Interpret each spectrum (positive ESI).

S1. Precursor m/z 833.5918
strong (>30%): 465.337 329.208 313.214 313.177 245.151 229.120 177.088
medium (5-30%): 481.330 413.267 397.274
Not annotated. tR 7.7 min.

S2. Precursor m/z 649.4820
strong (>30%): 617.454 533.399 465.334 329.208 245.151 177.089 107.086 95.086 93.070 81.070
Low-mass fragments fit 107.086 C8H11+, 93.070 C7H9+, 81.070 C6H9+. tR 7.7 min.

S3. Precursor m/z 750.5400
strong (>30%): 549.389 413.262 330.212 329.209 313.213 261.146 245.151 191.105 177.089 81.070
Low-mass fragments fit 81.070 C6H9+. tR 7.7 min.

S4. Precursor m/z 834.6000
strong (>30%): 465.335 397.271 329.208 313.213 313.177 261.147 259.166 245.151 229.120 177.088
Not annotated. tR 7.7 min.

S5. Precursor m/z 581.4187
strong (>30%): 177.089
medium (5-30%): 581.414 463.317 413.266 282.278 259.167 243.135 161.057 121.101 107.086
Low-mass fragments fit 107.086 C8H11+. tR 7.7 min.

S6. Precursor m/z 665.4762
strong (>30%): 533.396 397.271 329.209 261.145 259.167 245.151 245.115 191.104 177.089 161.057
Not annotated. tR 7.7 min.

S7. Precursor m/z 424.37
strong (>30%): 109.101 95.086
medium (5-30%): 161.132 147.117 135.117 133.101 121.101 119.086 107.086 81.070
Low-mass fragments fit 161.132 C12H17+, 147.117 C11H15+, 119.086 C9H11+, 109.101 C8H13+, 107.086 C8H11+, 95.086 C7H11+, 81.070 C6H9+. tR 7.7 min.

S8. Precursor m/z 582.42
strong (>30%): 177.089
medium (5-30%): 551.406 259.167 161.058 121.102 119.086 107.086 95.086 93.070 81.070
Low-mass fragments fit 119.086 C9H11+, 95.086 C7H11+, 93.070 C7H9+, 81.070 C6H9+. tR 7.7 min.

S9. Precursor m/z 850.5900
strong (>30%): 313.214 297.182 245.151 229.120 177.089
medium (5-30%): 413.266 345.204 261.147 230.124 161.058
No confident match or formula. tR 7.7 min.

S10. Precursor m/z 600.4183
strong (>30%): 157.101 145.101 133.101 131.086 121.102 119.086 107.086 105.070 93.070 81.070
Low-mass fragments fit 157.101 C12H13+, 145.101 C11H13+, 131.086 C10H11+, 119.086 C9H11+, 107.086 C8H11+, 105.070 C8H9+, 93.070 C7H9+, 81.070 C6H9+. tR 7.7 min.

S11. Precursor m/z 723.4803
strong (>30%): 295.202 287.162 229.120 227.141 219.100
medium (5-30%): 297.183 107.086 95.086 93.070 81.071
Low-mass fragments fit 95.086 C7H11+, 93.070 C7H9+. tR 7.7 min.

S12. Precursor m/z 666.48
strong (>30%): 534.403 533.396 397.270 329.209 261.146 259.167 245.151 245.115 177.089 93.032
Unknown. tR 7.7 min.

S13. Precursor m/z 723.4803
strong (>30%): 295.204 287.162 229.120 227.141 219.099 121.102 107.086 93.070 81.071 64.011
Low-mass fragments fit 107.086 C8H11+, 93.070 C7H9+. tR 7.8 min.

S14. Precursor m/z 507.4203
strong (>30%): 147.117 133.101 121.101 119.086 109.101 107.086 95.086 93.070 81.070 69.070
Low-mass fragments fit 147.117 C11H15+, 119.086 C9H11+, 109.101 C8H13+, 107.086 C8H11+, 95.086 C7H11+, 93.070 C7H9+, 81.070 C6H9+. tR 7.8 min.

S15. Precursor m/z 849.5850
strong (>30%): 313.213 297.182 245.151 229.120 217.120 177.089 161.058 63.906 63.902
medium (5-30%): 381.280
Not annotated. tR 7.8 min.

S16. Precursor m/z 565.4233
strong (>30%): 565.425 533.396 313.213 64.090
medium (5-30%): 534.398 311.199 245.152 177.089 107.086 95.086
Low-mass fragments fit 107.086 C8H11+, 95.086 C7H11+. tR 7.8 min.

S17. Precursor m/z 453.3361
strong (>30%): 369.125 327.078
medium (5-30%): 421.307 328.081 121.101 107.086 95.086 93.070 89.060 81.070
Low-mass fragments fit 107.086 C8H11+, 95.086 C7H11+, 93.070 C7H9+, 89.060 C4H9O2+, 81.070 C6H9+. tR 7.8 min.

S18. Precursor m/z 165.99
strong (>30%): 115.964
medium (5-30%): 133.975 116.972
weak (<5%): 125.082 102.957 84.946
Likely inorganic or metal-containing ion. tR 7.8 min.

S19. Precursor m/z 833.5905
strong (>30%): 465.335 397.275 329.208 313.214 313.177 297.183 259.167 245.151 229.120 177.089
No annotation. tR 7.8 min.

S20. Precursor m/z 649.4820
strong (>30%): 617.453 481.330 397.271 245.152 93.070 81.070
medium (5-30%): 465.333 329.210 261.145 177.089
Low-mass fragments fit 93.070 C7H9+, 81.070 C6H9+. tR 7.8 min.

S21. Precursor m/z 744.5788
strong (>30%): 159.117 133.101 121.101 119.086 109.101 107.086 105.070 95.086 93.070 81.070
Low-mass fragments fit 159.117 C12H15+, 119.086 C9H11+, 109.101 C8H13+, 107.086 C8H11+, 105.070 C8H9+, 95.086 C7H11+, 93.070 C7H9+, 81.070 C6H9+. tR 7.8 min.

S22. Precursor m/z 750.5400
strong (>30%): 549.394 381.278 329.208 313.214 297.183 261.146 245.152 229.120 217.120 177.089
Not annotated. tR 7.8 min.

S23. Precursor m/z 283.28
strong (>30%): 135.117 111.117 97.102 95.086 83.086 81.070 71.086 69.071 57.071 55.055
Low-mass fragments fit 83.086 C6H11+, 81.070 C6H9+. tR 7.8 min.

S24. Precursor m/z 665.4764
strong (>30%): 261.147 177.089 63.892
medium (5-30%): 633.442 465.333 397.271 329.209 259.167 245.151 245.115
Unknown. tR 7.8 min.

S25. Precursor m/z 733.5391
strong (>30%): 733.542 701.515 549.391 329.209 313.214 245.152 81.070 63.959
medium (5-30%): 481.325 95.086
Low-mass fragments fit 95.086 C7H11+, 81.070 C6H9+. tR 7.8 min.

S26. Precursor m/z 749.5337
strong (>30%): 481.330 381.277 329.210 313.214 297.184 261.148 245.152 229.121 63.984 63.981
Unassigned. tR 7.8 min.

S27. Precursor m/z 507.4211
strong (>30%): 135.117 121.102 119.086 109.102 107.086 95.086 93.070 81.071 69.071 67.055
Low-mass fragments fit 119.086 C9H11+, 109.102 C8H13+, 107.086 C8H11+, 95.086 C7H11+, 93.070 C7H9+. tR 7.8 min.

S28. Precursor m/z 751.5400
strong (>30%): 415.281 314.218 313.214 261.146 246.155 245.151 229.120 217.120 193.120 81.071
Unknown. tR 7.8 min.

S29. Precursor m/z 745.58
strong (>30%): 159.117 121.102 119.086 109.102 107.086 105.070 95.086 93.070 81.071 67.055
Low-mass fragments fit 159.117 C12H15+, 119.086 C9H11+, 109.102 C8H13+, 107.086 C8H11+, 105.070 C8H9+, 95.086 C7H11+, 93.070 C7H9+. tR 7.8 min.

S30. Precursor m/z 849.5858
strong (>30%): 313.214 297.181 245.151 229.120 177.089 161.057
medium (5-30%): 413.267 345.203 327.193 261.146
No confident match or formula. tR 7.8 min.

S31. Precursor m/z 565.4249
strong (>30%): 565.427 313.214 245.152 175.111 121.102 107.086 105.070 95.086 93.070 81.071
Low-mass fragments fit 105.070 C8H9+, 95.086 C7H11+, 93.070 C7H9+. tR 7.8 min.

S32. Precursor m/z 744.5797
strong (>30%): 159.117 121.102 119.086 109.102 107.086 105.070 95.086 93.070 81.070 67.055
Low-mass fragments fit 159.117 C12H15+, 119.086 C9H11+, 109.102 C8H13+, 107.086 C8H11+, 105.070 C8H9+, 95.086 C7H11+, 93.070 C7H9+. tR 7.8 min.

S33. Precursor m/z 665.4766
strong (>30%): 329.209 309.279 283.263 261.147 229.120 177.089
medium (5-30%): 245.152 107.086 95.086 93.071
Low-mass fragments fit 107.086 C8H11+, 95.086 C7H11+. tR 7.8 min.

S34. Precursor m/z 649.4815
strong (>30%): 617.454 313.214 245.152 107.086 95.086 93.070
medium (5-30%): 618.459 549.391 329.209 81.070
Low-mass fragments fit 107.086 C8H11+, 95.086 C7H11+, 93.070 C7H9+, 81.070 C6H9+. tR 7.9 min.

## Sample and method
Sample origin: Euphorbiaceae
Instrument: Q-Exactive Plus
Preparation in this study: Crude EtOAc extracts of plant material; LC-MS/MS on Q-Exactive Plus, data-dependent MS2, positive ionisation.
Sample: material: plant crude extract; setting: New Caledonia; extract: ethyl acetate; method: Q-Exactive Plus, ddMS2, positive mode
Project: New Caledonian Euphorbiaceae part2
Repository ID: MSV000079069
